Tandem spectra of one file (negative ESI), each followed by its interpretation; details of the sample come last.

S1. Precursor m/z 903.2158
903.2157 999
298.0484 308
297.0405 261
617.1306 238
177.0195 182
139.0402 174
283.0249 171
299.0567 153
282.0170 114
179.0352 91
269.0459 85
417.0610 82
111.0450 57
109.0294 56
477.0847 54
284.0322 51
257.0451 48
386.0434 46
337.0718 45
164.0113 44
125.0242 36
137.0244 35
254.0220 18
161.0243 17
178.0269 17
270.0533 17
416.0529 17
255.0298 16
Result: Small ions: 139.0402 C7H7O3-, 125.0242 C6H5O3-, 111.0450 C6H7O2-, 109.0294 C6H5O2-. Energy setting: 27.5.

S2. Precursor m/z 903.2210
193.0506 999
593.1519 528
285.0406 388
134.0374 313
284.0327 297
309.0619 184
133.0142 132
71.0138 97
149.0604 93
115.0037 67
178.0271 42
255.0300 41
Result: Small ions: 115.0037 C4H3O4-, 71.0138 C3H3O2-. Energy setting: 27.5.

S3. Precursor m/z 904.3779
121.0295 999 C7H5O2-
784.3365 296 C44H50NO12-
525.2142 241 C29H33O9-
319.1557 159 C18H23O5-
99.0452 154 C5H7O2-
112.0766 103 C6H10NO-
119.0501 82 C8H7O-
276.1247 80 C15H18NO4-
671.2480 59
258.1138 48 C15H16NO3-
754.3256 46 C43H48NO11-
Result: [M+HCOO]- of C47H57NO14; a weak lead is C=CCCCCC(=O)NC(c1ccccc1)C(O)C(=O)OC1CC2(O)C(OC(=O)c3ccccc3)C3C4(OC(C)=O)COC4CC(O)C3(C)C(=O)C(OC(C)=O)C(=C1C)C2(C)C or something close to it. Class: Prenol lipids. Energy setting: 27.5.

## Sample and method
Organism listed for the study: Taxus wallichiana var. chinensis
Mass spectrometer: Q Exactive
Dataset: Reference metabolome of Taxus wallichiana var. chinensis, several tissues, redundant spectra removed
